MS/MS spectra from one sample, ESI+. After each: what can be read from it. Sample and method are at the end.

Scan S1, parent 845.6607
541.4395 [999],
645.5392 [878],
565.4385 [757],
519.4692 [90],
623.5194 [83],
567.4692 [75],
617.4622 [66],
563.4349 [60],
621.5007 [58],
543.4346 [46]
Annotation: Ion formula C53H90NaO6+; adduct and structure open. This scan alone may not settle the call. RT = 1561 s

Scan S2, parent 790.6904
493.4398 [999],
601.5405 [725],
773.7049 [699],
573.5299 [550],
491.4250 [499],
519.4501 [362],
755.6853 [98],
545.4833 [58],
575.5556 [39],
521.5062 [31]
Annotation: Tentative composition C49H92NO6+. Some main peaks are unassigned, so the spectrum may be mixed. RT = 1565 s

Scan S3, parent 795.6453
795.6466 [999] = C49H88NaO6+ precursor,
493.4252 [116] = C31H57O4+,
515.4066 [101] = C31H56NaO4+,
513.3914 [60],
491.4097 [58] = C31H55O4+,
623.5007 [57] = C39H68NaO4+,
595.4700 [56] = C37H64NaO4+,
601.5186 [55],
573.4877 [48] = C37H65O4+,
541.4225 [45]
Annotation: Ion C49H88NaO6+, likely [M+Na]+ of C49H88O6; structure open. Class: Glycerolipids. Estimated probability 0.90. RT = 1565 s

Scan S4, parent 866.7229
521.4740 [999],
849.7231 [742] = C55H95NO5+•,
545.4700 [600] = C39H61O+,
625.5403 [220] = C38H73O6+,
519.4667 [165],
547.4896 [139],
567.4487 [129] = C33H61NO6+•,
317.1964 [120] = C16H29O6+,
649.5472 [116],
623.5433 [105]
Annotation: Tentative composition C55H96NO6+. Class: Glycerolipids. Estimated probability 0.79. RT = 1574 s

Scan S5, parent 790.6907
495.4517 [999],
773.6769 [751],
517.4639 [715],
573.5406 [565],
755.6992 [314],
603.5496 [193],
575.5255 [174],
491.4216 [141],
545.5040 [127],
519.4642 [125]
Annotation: Tentative composition C49H92NO6+. RT = 1576 s

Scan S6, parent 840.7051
495.4202 [999] = C34H55O2+,
823.6808 [219] = C53H91O6+,
623.4816 [126],
567.4078 [116],
311.1848 [87] = C17H27O5+,
293.1617 [43],
519.5010 [23]
Annotation: Ion C53H94NO6+, likely [M+NH4]+ of C53H90O6; structure open. Class: Glycerolipids. This scan alone may not settle the call. Estimated probability 0.91. RT = 1576 s

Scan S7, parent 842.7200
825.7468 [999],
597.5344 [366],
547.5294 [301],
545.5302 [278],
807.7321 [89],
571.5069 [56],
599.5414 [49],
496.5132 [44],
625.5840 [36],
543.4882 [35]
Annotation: Ion formula C53H96NO6+; adduct and structure open. This scan alone may not settle the call. Some main peaks are unassigned, so the spectrum may be mixed. RT = 1577 s

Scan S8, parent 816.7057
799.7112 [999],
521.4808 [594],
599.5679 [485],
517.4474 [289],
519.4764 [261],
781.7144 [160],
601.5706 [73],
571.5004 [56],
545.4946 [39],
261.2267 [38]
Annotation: Tentative composition C51H94NO6+. RT = 1578 s

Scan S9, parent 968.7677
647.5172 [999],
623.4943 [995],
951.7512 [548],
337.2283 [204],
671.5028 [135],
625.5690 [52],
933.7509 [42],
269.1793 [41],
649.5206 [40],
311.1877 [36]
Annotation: Tentative composition C63H102NO6+. RT = 1579 s

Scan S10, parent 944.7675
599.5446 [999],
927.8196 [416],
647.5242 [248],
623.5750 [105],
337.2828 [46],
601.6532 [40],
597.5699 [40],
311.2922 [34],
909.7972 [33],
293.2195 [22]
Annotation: Tentative composition C61H102NO6+. RT = 1588 s

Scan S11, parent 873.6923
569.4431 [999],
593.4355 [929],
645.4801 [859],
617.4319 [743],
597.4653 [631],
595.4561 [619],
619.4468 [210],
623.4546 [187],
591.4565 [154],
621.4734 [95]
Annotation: Ion formula C55H94NaO6+; adduct and structure open. This scan alone may not settle the call. RT = 1594 s

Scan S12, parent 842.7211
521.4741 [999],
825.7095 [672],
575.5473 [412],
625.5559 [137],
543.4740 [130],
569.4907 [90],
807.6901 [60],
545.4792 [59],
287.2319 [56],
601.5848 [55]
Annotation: Tentative composition C53H96NO6+. RT = 1595 s

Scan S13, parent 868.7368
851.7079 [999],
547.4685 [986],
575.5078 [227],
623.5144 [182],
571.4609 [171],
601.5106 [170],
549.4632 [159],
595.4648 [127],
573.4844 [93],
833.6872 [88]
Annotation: Tentative composition C55H98NO6+. This scan alone may not settle the call. RT = 1598 s

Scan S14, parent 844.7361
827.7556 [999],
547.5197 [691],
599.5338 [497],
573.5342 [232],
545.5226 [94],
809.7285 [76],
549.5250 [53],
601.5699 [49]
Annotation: Tentative composition C53H98NO6+. Some main peaks are unassigned, so the spectrum may be mixed. RT = 1602 s

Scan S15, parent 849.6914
849.6936 [999] = C53H94NaO6+ precursor,
569.4536 [177],
547.4722 [166] = C35H63O4+,
621.4846 [116] = C39H66NaO4+,
599.5032 [82] = C39H67O4+,
263.2368 [15] = C18H31O+,
95.0852 [13] = C7H11+,
595.4694 [13],
303.2295 [12] = C18H32NaO2+,
573.4885 [10] = C37H65O4+
Annotation: Tentative composition C53H94NaO6+. RT = 1604 s

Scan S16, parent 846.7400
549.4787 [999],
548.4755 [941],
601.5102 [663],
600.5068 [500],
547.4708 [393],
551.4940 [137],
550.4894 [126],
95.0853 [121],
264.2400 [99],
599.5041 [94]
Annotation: Tentative composition C53H98NO6+. What was isolated is the M+2 isotope of that ion. RT = 1606 s

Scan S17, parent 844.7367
827.7249 [999],
599.5239 [434] = C36H71O6+,
547.4726 [382] = C35H63O4+,
549.4726 [340] = C34H63NO4+•,
545.4658 [198],
571.4848 [146],
809.7222 [133] = C53H95NO4+•,
573.4665 [120],
601.5790 [98],
575.5153 [60]
Annotation: Ion formula C53H98NO6+; adduct and structure open. Class: Glycerolipids. Estimated probability 1.00. RT = 1610 s

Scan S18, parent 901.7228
901.7245 [999] = C57H98NaO6+ precursor,
621.4846 [276],
599.5034 [193] = C39H67O4+,
619.4700 [45],
623.5009 [39],
622.4885 [37],
601.5176 [33],
597.4884 [27] = C39H65O4+,
600.5069 [26],
263.2368 [18] = C18H31O+
Annotation: Tentative composition C57H98NaO6+. RT = 1610 s

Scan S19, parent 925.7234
597.5786 [999] = C38H77O4+,
669.5621 [944] = C47H73O2+,
645.5865 [634],
670.5645 [173],
598.5517 [163],
646.5676 [122],
351.2828 [111],
575.5614 [93],
907.8611 [80],
647.5822 [62]
Annotation: Ion C59H98NaO6+, likely [M+Na]+ of C59H98O6; structure open. Class: Glycerolipids. This scan alone may not settle the call. Estimated probability 0.91. RT = 1615 s

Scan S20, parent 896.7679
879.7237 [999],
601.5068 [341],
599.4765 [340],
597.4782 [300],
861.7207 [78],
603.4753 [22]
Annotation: Ion formula C57H102NO6+; adduct and structure open. RT = 1617 s

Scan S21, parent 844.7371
523.4870 [999] = C37H63O+,
827.7334 [541] = C53H97NO5+•,
577.5419 [301],
571.4963 [200] = C37H65NO3+•,
599.5090 [117],
551.5169 [75] = C39H67O+,
287.2358 [72] = C20H31O+,
627.5848 [43],
545.4680 [43],
809.7451 [42]
Annotation: Ion formula C53H98NO6+; adduct and structure open. Class: Glycerolipids. This scan alone may not settle the call. Estimated probability 0.96. RT = 1623 s

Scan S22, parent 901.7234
597.5616 [999] = C41H73O2+,
645.5643 [991],
621.5374 [649],
646.5560 [144],
598.5496 [141],
622.5181 [108] = C38H70O6+•,
575.5812 [80],
647.5497 [68],
619.5896 [58],
623.5464 [52]
Annotation: Ion C57H98NaO6+, likely [M+Na]+ of C57H98O6; structure open. Class: Glycerolipids. This scan alone may not settle the call. Estimated probability 0.91. RT = 1628 s

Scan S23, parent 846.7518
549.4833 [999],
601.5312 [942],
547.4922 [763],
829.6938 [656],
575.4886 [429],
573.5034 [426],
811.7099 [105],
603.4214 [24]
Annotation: Tentative composition C53H100NO6+. RT = 1629 s

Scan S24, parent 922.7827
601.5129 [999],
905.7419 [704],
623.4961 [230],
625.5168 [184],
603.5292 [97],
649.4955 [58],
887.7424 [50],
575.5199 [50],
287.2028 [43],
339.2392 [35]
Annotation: Tentative composition C59H104NO6+. RT = 1631 s

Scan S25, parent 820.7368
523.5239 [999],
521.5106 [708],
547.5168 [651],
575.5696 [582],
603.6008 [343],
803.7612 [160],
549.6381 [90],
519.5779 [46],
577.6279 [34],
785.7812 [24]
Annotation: Ion formula C51H98NO6+; adduct and structure open. This scan alone may not settle the call. Some main peaks are unassigned, so the spectrum may be mixed. RT = 1633 s

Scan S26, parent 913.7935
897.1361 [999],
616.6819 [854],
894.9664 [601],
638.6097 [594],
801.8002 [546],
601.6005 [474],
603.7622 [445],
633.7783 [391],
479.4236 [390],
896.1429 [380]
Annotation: Tentative composition C57H105N2O6+. Another ion of the same compound would help confirm this. RT = 1635 s

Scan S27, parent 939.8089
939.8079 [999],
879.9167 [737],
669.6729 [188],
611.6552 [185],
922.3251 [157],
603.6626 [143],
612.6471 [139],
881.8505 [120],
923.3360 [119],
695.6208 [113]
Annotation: Tentative composition C59H107N2O6+. Another ion of the same compound would help confirm this. RT = 1636 s

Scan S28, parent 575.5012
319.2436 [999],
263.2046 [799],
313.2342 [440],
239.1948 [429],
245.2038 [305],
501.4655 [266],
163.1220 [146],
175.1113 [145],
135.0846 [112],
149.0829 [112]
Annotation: Tentative composition C37H67O4+. This scan alone may not settle the call. Some main peaks are unassigned, so the spectrum may be mixed. RT = 1638 s

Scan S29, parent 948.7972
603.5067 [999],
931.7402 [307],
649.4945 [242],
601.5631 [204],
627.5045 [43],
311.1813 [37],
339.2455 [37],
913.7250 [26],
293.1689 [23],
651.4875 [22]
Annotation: Ion formula C61H106NO6+; adduct and structure open. This scan alone may not settle the call. RT = 1640 s

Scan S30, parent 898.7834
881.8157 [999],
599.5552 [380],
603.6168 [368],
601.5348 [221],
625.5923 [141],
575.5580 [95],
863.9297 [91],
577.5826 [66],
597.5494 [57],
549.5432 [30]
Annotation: Tentative composition C57H104NO6+. RT = 1647 s

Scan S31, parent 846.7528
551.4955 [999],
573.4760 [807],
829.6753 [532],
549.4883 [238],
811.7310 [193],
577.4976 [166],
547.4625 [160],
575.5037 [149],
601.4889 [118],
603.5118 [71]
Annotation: Ion formula C53H100NO6+; adduct and structure open. This scan alone may not settle the call. RT = 1648 s

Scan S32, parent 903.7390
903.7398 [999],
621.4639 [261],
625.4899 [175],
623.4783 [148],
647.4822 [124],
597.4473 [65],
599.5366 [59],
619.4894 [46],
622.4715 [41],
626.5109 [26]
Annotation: Tentative composition C57H100NaO6+. This scan alone may not settle the call. RT = 1648 s

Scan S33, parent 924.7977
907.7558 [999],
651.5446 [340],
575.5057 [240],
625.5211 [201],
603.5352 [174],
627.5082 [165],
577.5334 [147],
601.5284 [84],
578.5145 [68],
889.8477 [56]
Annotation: Ion formula C59H106NO6+; adduct and structure open. This scan alone may not settle the call. RT = 1649 s

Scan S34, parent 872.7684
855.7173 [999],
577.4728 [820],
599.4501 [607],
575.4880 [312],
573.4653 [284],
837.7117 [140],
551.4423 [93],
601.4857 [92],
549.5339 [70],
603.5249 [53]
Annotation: Tentative composition C55H102NO6+. Some main peaks are unassigned, so the spectrum may be mixed. RT = 1650 s

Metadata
Sample origin: Homo sapiens
MS platform: LTQ Velos ETD
Sample: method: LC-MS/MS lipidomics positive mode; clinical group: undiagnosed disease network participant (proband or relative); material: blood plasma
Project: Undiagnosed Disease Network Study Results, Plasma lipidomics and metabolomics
